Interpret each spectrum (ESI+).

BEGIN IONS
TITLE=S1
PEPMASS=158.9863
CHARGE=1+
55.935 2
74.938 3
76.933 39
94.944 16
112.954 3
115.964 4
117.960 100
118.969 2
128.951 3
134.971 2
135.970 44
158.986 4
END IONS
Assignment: Likely inorganic or metal-containing ion. Observed at 7.6 min.

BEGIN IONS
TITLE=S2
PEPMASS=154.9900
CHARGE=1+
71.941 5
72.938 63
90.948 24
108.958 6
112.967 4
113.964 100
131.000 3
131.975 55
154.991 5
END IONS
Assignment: Likely inorganic or metal-containing ion. Observed at 7.4 min.

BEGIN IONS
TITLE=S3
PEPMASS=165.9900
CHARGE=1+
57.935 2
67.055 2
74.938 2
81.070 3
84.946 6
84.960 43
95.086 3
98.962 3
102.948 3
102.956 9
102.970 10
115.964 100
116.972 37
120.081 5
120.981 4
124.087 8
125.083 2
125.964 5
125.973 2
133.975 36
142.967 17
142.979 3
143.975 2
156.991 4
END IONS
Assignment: Likely inorganic or metal-containing ion. Observed at 7.5 min.

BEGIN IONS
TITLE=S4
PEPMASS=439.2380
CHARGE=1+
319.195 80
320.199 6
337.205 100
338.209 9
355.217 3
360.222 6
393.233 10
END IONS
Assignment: Tentative formulas, best first: C21H35N4O4S+ (score 0.35, explains 96%). Mass differences fit CH2O2 to 393.233. Observed at 7.3 min.

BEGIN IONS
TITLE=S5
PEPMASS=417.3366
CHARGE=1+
57.070 2
67.055 6 C5H7+
69.070 4
74.015 2
81.070 18 C6H9+
83.086 3
89.060 3
91.054 3
93.070 4
95.086 17 C7H11+
97.064 3
98.984 12
107.086 3
109.065 3
109.101 17 C8H13+
119.086 3
121.101 5 C9H13+
123.044 3
123.117 10 C9H15+
133.102 5 C10H13+
137.060 100 C8H9O2+
137.133 3
151.113 3
151.148 4 C11H19+
155.011 34
163.077 3
191.105 4
199.196 3
245.226 5
263.237 13 C18H31O+
335.165 3
343.165 6
343.201 5
357.964 3
361.185 5
379.195 3
END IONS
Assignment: The ion is C27H45O3+. This scan alone may not settle the call. Observed at 7.3 min.

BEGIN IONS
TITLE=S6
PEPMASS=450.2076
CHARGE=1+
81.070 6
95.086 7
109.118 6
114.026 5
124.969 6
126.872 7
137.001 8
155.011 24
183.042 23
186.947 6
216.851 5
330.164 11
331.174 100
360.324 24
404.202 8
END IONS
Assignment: Low-mass fragments fit 95.086 C7H11+, 81.070 C6H9+. Observed at 7.4 min.

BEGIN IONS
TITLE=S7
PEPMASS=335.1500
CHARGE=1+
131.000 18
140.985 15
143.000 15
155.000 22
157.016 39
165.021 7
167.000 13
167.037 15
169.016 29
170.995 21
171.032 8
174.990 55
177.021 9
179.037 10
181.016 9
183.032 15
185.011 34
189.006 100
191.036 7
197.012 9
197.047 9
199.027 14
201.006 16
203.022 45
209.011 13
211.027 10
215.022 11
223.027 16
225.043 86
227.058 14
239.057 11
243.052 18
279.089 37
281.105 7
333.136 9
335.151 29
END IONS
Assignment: Probably not a sample metabolite as such: nickel adduct ion, NiC16H27N3O+. Observed at 7.5 min.

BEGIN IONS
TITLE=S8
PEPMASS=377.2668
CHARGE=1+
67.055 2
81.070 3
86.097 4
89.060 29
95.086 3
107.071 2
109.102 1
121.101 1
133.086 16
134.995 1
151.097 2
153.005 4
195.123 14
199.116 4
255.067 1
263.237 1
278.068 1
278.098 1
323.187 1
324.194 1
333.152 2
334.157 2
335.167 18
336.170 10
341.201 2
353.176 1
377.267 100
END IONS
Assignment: Low-mass fragments fit 133.086 C6H13O3+, 107.071 C4H11O3+, 95.086 C7H11+, 89.060 C4H9O2+, 86.097 C5H12N+, 81.070 C6H9+, 67.055 C5H7+. Possible markers: 133.086 (polyethylene glycol unit), 89.060 (polyethylene glycol unit). Observed at 7.4 min.

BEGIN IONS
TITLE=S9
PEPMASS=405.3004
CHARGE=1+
67.055 31 C5H7+
79.054 16 C6H7+
81.070 47 C6H9+
91.054 19 C7H7+
93.070 38 C7H9+
95.086 49 C7H11+
105.070 19 C8H9+
107.086 26 C8H11+
109.101 35 C8H13+
117.070 16 C9H9+
119.086 32 C9H11+
121.101 41 C9H13+
123.117 15 C9H15+
131.086 28 C10H11+
133.101 40 C10H13+
135.117 31 C10H15+
145.101 30 C11H13+
147.118 31 C11H15+
149.133 11 C11H17+
159.117 26 C12H15+
161.132 28 C12H17+
171.118 14 C13H15+
173.133 23 C13H17+
175.148 26 C13H19+
185.133 11 C14H17+
187.149 20 C14H19+
189.164 13 C14H21+
201.165 22 C15H21+
203.180 14 C15H23+
213.164 11 C16H21+
215.180 12 C16H23+
295.243 16 C22H31+
313.253 65 C22H33O+
331.172 71
332.175 71
405.301 100 precursor
END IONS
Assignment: The ion is C25H41O4+. Likely class: Glycerolipids. Observed at 7.5 min.

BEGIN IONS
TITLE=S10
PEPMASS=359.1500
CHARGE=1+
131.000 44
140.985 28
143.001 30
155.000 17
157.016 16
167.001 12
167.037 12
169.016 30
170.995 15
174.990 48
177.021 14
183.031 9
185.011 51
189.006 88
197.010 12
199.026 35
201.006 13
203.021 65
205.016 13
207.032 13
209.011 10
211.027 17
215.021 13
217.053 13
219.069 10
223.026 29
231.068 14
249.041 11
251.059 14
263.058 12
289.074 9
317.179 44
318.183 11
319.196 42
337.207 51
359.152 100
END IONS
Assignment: Likely metal adduct ion. Observed at 7.5 min.

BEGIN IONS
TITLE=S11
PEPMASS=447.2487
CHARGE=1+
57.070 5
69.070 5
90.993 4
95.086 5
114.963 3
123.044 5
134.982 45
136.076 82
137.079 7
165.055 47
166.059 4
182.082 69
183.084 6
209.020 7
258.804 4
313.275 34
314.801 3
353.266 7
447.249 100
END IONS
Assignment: Best ion formula, uncertain: C20H41NaO7P+. This scan alone may not settle the call. Observed at 7.5 min.

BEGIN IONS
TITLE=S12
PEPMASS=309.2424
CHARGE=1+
55.055 11 C4H7+
67.055 42 C5H7+
69.070 25 C5H9+
71.086 19 C5H11+
79.055 20 C6H7+
81.034 24 C5H5O+
81.070 41 C6H9+
83.050 12 C5H7O+
83.086 12 C6H11+
91.054 16 C7H7+
93.070 40 C7H9+
95.049 35 C6H7O+
95.086 25 C7H11+
97.101 14 C7H13+
99.081 15 C6H11O+
105.070 16 C8H9+
107.086 34 C8H11+
109.101 20 C8H13+
119.086 12 C9H11+
121.101 19 C9H13+
123.117 9 C9H15+
125.096 22 C8H13O+
133.101 27 C10H13+
135.081 9 C9H11O+
135.117 20 C10H15+
147.117 21 C11H15+
149.133 13 C11H17+
151.112 64 C10H15O+
161.133 21 C12H17+
165.127 13 C11H17O+
175.149 10 C13H19+
179.143 24 C12H19O+
231.211 11 C17H27+
241.195 9 C18H25+
259.206 14 C18H27O+
277.216 100 C18H29O2+
END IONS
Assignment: Tentatively the lipid FA 18:3;O methyl ester (C19H32O3, [M+H]+). Observed at 7.5 min.

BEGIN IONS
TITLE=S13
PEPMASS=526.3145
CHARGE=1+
57.034 2
57.070 14 C4H9+
60.045 9 C2H6NO+
67.055 2
71.086 13 C5H11+
81.070 7 C6H9+
83.086 4 C6H11+
85.101 9 C6H13+
88.040 62 C3H6NO2+
89.060 19 C4H9O2+
95.086 9 C7H11+
97.101 5 C7H13+
98.984 13 H4O4P+
104.107 6 C5H14NO+
106.050 40 C3H8NO3+
109.101 6 C8H13+
111.117 4 C8H15+
133.086 12 C6H13O3+
155.011 38 C3H8O5P+
173.021 6 C3H10O6P+
177.112 2
184.074 6 C5H15NO4P+
327.203 3
341.306 100 C21H41O3+
342.309 10
354.300 9 C21H40NO3+
421.271 10 C21H42O6P+
447.349 2
END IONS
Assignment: Tentatively the lipid LPS 18:0 (C24H48NO9P, [M+H]+). Observed at 7.5 min.

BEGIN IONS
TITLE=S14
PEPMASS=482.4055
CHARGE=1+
57.070 2
89.060 100
133.086 55
177.113 17
195.123 3
283.175 42 C12H27O7+
284.179 2
341.307 2
END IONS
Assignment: Ion C25H56NO7+, likely [M+NH4]+ of C25H52O7; structure open. Likely class: Organooxygen compounds. Observed at 7.4 min.
Ranked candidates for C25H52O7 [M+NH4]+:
- CCCCCCCCCCCCCOCCOCCOCCOCCOCCOCCO: 0.27
- CCCCCCCCCCCC(C)OCCOCCOCCOCCOCCOCCO (in silico): 0.08
- other: 0.65

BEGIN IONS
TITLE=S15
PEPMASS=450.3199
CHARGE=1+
83.104 6
151.075 7 C9H11O2+
155.011 34
168.915 6
169.028 9
173.916 7
183.042 26
196.137 7
331.173 7
360.323 53 C22H43NNaO+
450.321 100 precursor
END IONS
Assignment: Best ion formula, uncertain: C24H45NNaO5+. This scan alone may not settle the call. Observed at 7.5 min.

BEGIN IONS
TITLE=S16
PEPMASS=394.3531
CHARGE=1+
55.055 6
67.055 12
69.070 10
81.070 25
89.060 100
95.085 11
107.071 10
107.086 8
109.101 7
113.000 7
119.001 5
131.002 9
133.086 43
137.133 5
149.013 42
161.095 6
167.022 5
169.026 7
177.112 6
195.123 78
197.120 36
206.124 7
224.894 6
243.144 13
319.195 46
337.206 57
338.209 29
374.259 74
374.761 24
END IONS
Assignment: The ion is C21H48NO5+. This scan alone may not settle the call. Observed at 7.5 min.

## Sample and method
Sample origin: Mus musculus
MS platform: Q Exactive
Study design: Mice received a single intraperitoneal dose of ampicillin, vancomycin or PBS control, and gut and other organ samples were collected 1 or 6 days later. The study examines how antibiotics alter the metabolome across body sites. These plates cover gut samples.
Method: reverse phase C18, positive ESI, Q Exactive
Extract: methanol-water (1:1)
Title: ABX 3D Mouse Plates 1-16
